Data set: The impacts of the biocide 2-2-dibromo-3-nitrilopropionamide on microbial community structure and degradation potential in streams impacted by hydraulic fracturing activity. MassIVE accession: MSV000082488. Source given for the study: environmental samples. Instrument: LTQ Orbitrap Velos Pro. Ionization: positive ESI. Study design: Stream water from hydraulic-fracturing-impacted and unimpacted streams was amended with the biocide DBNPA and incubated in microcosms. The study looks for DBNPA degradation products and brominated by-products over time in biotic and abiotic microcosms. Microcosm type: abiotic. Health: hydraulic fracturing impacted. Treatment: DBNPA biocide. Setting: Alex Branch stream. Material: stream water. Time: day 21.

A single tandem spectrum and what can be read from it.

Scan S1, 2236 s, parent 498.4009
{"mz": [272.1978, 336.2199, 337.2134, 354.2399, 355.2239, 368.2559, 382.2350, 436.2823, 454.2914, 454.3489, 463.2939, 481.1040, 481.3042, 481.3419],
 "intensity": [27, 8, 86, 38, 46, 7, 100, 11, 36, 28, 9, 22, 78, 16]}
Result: Tentative composition C26H52N5O4+. This scan alone may not settle the call. Some main peaks are unassigned, so the spectrum may be mixed.
